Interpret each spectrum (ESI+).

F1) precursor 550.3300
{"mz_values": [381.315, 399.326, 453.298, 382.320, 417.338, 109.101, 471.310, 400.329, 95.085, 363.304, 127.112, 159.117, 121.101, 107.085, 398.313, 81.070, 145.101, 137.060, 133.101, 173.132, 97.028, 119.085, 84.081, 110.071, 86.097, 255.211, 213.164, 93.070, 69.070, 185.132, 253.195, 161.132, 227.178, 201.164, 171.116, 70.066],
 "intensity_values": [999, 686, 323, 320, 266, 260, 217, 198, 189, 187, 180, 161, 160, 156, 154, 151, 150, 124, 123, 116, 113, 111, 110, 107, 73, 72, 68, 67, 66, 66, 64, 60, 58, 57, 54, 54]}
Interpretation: Low-mass fragments fit 173.132 C13H17+, 161.132 C12H17+, 159.117 C12H15+, 145.101 C11H13+, 133.101 C10H13+, 119.085 C9H11+, 109.101 C8H13+, 107.085 C8H11+, 95.085 C7H11+, 93.070 C7H9+, 86.097 C5H12N+, 84.081 C5H10N+, 81.070 C6H9+, 70.066 C4H8N+, 69.070 C5H9+. Elutes at 3.8 min.

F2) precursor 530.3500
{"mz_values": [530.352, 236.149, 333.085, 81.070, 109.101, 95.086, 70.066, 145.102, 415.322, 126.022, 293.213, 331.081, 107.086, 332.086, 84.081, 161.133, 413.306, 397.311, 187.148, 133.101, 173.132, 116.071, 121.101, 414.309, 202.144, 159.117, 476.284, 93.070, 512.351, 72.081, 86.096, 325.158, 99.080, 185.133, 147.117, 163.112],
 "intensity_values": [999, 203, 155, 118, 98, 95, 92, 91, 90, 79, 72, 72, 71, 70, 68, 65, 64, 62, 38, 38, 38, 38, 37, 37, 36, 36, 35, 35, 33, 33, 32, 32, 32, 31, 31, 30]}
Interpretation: Low-mass fragments fit 173.132 C13H17+, 161.133 C12H17+, 159.117 C12H15+, 147.117 C11H15+, 145.102 C11H13+, 133.101 C10H13+, 116.071 C5H10NO2+, 109.101 C8H13+, 107.086 C8H11+, 95.086 C7H11+, 93.070 C7H9+, 86.096 C5H12N+, 84.081 C5H10N+, 81.070 C6H9+, 72.081 C4H10N+, 70.066 C4H8N+. Elutes at 3.8 min.

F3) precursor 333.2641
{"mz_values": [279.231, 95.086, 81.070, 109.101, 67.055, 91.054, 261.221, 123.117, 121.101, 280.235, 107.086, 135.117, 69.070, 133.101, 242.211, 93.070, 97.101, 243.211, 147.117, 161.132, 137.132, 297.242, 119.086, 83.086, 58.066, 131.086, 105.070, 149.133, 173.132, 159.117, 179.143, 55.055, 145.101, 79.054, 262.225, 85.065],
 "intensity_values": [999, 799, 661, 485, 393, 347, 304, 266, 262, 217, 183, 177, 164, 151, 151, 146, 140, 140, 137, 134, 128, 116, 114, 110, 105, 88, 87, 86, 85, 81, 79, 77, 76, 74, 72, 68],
 "ann": ["C18H31O2+", "C7H11+", "C6H9+", "C8H13+", "C5H7+", "C7H7+", "C18H29O+", "C9H15+", "", "", "C8H11+", "C10H15+", "C5H9+", "C10H13+", "", "C7H9+", "C7H13+", "C18H27+", "C11H15+", "C12H17+", "C10H17+", "C18H33O3+", "C9H11+", "C6H11+", "", "C10H11+", "C8H9+", "C11H17+", "C13H17+", "C12H15+", "C12H19O+", "C4H7+", "C11H13+", "C6H7+", "", "C5H9O+"]}
Interpretation: Ion C18H37O5+, likely [M+H]+ of C18H36O5; structure open. Class: Fatty Acyls. This scan alone may not settle the call. Confidence 0.87. Elutes at 3.8 min.

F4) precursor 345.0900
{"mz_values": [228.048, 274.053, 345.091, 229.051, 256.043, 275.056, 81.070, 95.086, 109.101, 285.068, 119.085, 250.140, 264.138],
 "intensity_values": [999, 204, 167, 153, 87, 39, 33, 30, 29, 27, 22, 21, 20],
 "ann": ["C13H10NOS+", "C14H12NO3S+", "precursor", "", "C14H10NO2S+", "", "", "", "", "", "", "", ""]}
Interpretation: Ion C17H17N2O4S+, likely [M+H]+ of C17H16N2O4S; structure open. This scan alone may not settle the call. Confidence 0.75. Elutes at 3.9 min.

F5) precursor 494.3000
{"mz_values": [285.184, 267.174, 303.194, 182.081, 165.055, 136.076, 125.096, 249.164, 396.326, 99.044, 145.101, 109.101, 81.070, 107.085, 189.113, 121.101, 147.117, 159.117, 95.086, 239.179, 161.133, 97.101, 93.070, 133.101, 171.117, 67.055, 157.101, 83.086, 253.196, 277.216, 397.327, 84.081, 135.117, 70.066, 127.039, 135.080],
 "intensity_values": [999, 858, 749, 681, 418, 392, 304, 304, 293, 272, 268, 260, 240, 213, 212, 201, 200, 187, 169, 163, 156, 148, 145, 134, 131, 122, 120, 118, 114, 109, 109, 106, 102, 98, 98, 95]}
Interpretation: Mass differences fit H3PO4 to 396.326. Low-mass fragments fit 171.117 C13H15+, 161.133 C12H17+, 159.117 C12H15+, 157.101 C12H13+, 147.117 C11H15+, 145.101 C11H13+, 135.117 C10H15+, 133.101 C10H13+, 109.101 C8H13+, 107.085 C8H11+, 97.101 C7H13+, 95.086 C7H11+, 93.070 C7H9+, 84.081 C5H10N+, 83.086 C6H11+, 81.070 C6H9+, 70.066 C4H8N+, 67.055 C5H7+. Elutes at 3.8 min.

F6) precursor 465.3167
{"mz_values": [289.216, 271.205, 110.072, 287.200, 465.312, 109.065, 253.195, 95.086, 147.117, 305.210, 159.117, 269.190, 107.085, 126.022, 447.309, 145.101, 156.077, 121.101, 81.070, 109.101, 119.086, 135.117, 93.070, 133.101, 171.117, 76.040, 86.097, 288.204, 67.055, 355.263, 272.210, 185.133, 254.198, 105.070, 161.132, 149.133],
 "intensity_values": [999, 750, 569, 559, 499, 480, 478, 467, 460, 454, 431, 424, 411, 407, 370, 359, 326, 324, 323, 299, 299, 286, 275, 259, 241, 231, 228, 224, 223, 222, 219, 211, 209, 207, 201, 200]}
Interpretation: Mass differences fit H2O to 447.309. Low-mass fragments fit 171.117 C13H15+, 161.132 C12H17+, 159.117 C12H15+, 149.133 C11H17+, 147.117 C11H15+, 145.101 C11H13+, 135.117 C10H15+, 133.101 C10H13+, 119.086 C9H11+, 109.101 C8H13+, 107.085 C8H11+, 105.070 C8H9+, 95.086 C7H11+, 93.070 C7H9+, 86.097 C5H12N+, 81.070 C6H9+, 76.040 C2H6NO2+, 67.055 C5H7+. Elutes at 3.8 min.

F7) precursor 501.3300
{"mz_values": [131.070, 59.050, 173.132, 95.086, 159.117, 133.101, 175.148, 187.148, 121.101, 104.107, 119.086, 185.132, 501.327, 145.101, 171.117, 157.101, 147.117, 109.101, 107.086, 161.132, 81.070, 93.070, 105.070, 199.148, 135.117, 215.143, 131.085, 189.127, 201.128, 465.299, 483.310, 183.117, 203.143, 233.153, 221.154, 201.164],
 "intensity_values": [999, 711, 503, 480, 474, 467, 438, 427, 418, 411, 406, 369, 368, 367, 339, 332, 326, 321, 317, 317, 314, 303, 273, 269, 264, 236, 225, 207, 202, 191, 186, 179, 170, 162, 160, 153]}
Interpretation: Ranked ion formulas (unconfirmed): C29H45N2O5+ (100% of fragment height). Low-mass fragments fit 173.132 C13H17+, 161.132 C12H17+, 159.117 C12H15+, 157.101 C12H13+, 147.117 C11H15+, 145.101 C11H13+, 135.117 C10H15+, 133.101 C10H13+, 119.086 C9H11+, 109.101 C8H13+, 107.086 C8H11+, 105.070 C8H9+, 104.107 C5H14NO+, 95.086 C7H11+, 93.070 C7H9+, 81.070 C6H9+, 59.050 C3H7O+. Elutes at 3.8 min.

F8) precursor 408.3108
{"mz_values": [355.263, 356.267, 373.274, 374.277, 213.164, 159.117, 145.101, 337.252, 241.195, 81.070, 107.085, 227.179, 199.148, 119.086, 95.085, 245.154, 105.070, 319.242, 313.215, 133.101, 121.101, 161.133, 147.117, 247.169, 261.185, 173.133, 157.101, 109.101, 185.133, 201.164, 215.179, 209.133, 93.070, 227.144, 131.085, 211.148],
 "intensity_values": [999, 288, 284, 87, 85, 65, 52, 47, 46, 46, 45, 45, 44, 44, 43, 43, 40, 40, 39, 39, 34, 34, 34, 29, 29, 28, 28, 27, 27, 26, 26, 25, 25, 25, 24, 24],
 "ann": ["C24H35O2+", "", "C24H37O3+", "", "C16H21+", "C12H15+", "C11H13+", "C24H33O+", "", "C6H9+", "C8H11+", "", "C15H19+", "C9H11+", "C7H11+", "", "C8H9+", "", "", "", "", "", "", "", "", "", "", "", "", "", "", "", "", "", "", ""]}
Interpretation: Tentatively 7alpha-hydroxy-3-oxo-5beta-cholan-24-oate, CC(CCC(=O)O)C1CCC2C3C(O)CC4CC(=O)CCC4(C)C3CCC12C or a related isomer (C24H38O4, [M+NH4]+). Class: Steroids and steroid derivatives. Confidence 0.69. Elutes at 3.8 min.
Possible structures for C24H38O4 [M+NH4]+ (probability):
Apocholic acid, CC(CCC(=O)O)C1CCC2=C3CCC4CC(O)CCC4(C)C3CC(O)C21C, p=0.30
7alpha-hydroxy-3-oxo-5beta-cholan-24-oate, CC(CCC(=O)O)C1CCC2C3C(O)CC4CC(=O)CCC4(C)C3CCC12C, p=0.12
not listed, p=0.58

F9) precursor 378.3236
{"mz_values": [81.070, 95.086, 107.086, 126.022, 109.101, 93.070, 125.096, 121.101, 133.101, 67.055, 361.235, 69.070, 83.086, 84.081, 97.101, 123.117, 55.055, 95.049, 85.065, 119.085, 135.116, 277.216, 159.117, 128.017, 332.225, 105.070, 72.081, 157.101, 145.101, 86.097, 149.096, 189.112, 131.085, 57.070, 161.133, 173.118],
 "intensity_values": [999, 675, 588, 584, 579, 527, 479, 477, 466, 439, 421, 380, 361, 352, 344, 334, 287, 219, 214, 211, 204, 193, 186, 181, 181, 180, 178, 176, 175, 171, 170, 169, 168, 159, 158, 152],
 "ann": ["C6H9+", "C7H11+", "C8H11+", "", "C8H13+", "C7H9+", "C8H13O+", "", "C10H13+", "C5H7+", "", "C5H9+", "C6H11+", "", "C7H13+", "C9H15+", "C4H7+", "C6H7O+", "C5H9O+", "C9H11+", "C10H15+", "", "C12H15+", "", "", "C8H9+", "", "C12H13+", "C11H13+", "", "C10H13O+", "C9H17O4+", "C10H11+", "C4H9+", "C12H17+", "C9H17O3+"]}
Interpretation: Ion formula probably C20H44NO5+. This scan alone may not settle the call. Confidence 0.57. Elutes at 3.8 min.

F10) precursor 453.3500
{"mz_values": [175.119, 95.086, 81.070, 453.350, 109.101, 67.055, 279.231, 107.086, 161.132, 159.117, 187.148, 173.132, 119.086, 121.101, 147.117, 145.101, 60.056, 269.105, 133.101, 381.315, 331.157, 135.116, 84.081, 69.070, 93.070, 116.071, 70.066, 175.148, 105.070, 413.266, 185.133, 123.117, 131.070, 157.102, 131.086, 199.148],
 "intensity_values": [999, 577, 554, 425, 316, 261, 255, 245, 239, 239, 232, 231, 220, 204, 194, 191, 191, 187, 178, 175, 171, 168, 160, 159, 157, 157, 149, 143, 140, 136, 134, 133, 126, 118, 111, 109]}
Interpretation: Low-mass fragments fit 161.132 C12H17+, 159.117 C12H15+, 157.102 C12H13+, 147.117 C11H15+, 145.101 C11H13+, 133.101 C10H13+, 131.086 C10H11+, 123.117 C9H15+, 119.086 C9H11+, 116.071 C5H10NO2+, 109.101 C8H13+, 107.086 C8H11+, 105.070 C8H9+, 95.086 C7H11+, 93.070 C7H9+, 84.081 C5H10N+, 81.070 C6H9+, 70.066 C4H8N+, 69.070 C5H9+, 67.055 C5H7+. Elutes at 3.8 min.

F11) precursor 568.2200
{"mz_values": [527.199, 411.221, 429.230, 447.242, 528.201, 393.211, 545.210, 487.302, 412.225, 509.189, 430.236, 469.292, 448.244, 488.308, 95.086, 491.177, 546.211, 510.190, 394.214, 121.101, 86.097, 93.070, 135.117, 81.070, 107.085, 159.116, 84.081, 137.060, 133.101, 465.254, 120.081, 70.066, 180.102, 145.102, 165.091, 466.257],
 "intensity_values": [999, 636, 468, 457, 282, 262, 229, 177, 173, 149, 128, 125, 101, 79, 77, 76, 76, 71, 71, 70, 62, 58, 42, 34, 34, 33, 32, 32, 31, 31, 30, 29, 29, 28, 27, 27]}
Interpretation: Low-mass fragments fit 95.086 C7H11+, 93.070 C7H9+, 86.097 C5H12N+. Elutes at 3.8 min.

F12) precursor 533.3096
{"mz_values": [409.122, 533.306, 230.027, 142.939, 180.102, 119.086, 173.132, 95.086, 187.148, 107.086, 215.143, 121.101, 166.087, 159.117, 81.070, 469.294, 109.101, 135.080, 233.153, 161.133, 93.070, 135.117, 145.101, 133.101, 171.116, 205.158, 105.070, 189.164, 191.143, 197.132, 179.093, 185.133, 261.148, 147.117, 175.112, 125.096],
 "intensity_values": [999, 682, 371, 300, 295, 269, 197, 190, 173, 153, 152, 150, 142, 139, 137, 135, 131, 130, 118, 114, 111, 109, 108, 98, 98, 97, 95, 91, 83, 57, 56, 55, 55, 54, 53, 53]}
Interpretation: Mass differences fit CH2O2 + H2O to 469.294. Low-mass fragments fit 173.132 C13H17+, 161.133 C12H17+, 159.117 C12H15+, 147.117 C11H15+, 145.101 C11H13+, 135.117 C10H15+, 133.101 C10H13+, 119.086 C9H11+, 109.101 C8H13+, 107.086 C8H11+, 105.070 C8H9+, 95.086 C7H11+, 93.070 C7H9+, 81.070 C6H9+. Elutes at 3.8 min.

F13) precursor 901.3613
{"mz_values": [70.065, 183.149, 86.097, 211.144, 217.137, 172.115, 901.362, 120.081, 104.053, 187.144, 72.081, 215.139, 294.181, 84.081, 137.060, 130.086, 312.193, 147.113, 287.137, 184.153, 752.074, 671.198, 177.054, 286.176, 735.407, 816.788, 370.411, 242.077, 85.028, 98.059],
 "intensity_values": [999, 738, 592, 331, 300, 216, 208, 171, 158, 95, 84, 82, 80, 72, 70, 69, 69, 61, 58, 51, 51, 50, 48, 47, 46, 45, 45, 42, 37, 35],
 "ann": ["C4H8N+", "C10H19N2O+", "C5H12N+", "", "", "", "precursor", "C8H10N+", "", "C9H19N2O2+", "C4H10N+", "", "", "C5H10N+", "C8H9O2+", "C6H12NO2+", "", "C6H15N2O2+", "", "", "", "", "C10H9O3+", "", "", "", "", "", "", ""]}
Interpretation: Ion C48H54N4NaO12+, likely [M+Na]+ of C48H54N4O12; structure open. Another ion of the same compound would help confirm this. Confidence 0.82. Elutes at 3.9 min.

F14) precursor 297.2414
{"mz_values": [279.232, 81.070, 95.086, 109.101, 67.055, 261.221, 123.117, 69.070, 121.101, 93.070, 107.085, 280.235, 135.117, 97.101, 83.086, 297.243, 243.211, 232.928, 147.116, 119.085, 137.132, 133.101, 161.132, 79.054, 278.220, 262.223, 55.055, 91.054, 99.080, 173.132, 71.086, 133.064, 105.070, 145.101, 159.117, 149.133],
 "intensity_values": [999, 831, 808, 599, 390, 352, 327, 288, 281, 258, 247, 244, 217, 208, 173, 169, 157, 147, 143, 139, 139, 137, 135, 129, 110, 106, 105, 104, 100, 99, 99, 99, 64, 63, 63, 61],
 "ann": ["C18H31O2+", "C6H9+", "C7H11+", "C8H13+", "C5H7+", "C18H29O+", "C9H15+", "C5H9+", "", "C7H9+", "C8H11+", "", "C10H15+", "C7H13+", "C6H11+", "precursor", "C18H27+", "", "C11H15+", "C9H11+", "C10H17+", "C10H13+", "C12H17+", "C6H7+", "", "", "C4H7+", "C7H7+", "C6H11O+", "", "C5H11+", "C9H9O+", "C8H9+", "C11H13+", "C12H15+", "C11H17+"]}
Interpretation: Tentatively the lipid FA 18:1;O2 (C18H34O4, [M+H-H2O]+). Confidence 0.55. Elutes at 3.8 min.

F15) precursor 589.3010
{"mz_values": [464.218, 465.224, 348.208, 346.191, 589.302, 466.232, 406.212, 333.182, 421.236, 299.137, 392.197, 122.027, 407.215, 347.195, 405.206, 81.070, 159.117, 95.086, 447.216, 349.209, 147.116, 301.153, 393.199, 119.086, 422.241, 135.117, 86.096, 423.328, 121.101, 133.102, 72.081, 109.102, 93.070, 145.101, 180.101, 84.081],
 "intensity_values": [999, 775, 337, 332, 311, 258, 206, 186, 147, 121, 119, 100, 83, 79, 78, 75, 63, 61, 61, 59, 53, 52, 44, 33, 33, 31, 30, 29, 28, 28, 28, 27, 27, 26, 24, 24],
 "ann": ["C26H30N3O5+", "C28H33O6+", "C22H26N3O+", "C22H24N3O+", "precursor", "C26H32N3O5+", "C24H28N3O3+", "", "", "", "C23H26N3O3+", "", "", "", "C26H29O4+", "C6H9+", "C12H15+", "C7H11+", "C28H31O5+", "", "C11H15+", "", "", "", "", "", "", "", "", "", "", "", "", "", "", ""]}
Interpretation: Ion C33H41N4O6+, likely [M+H]+ of C33H40N4O6; structure open. Confidence 0.84. Elutes at 3.8 min.
Possible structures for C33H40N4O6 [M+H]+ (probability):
CC=C1C(=CC2=NC(=Cc3[nH]c(CC4NC(=O)C(CC)=C4C)c(C)c3CCC(=O)O)C(CCC(=O)O)=C2C)NC(=O)C1C (in silico), p=0.13
not listed, p=0.87

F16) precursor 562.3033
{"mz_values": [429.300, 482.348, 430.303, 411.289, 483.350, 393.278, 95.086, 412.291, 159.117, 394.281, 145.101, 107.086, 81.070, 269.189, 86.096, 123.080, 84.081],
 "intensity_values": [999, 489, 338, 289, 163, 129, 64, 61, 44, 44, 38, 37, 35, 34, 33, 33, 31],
 "ann": ["C24H45O4S+", "C27H48NO6+", "", "", "", "", "C7H11+", "", "C12H15+", "", "", "", "", "", "", "", ""]}
Interpretation: Ion formula probably C27H48NO9S+. Confidence 0.81. Elutes at 3.8 min.

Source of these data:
Species: Mus musculus
Acquired on: Q Exactive
Study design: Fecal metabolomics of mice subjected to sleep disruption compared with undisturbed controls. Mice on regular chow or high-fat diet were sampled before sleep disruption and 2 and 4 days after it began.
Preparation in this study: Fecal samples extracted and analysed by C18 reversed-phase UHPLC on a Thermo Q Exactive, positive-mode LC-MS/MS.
Strain: C57BL/6N
Latitude and longitude as deposited: 42.06 N, 87.67 W
Time: day 2 of sleep disruption
Method: C18 RP UHPLC, Q Exactive, positive mode
Treatment: control (no sleep disruption)
Medium: regular chow diet
Material: feces
Project: ONR MouseStudy
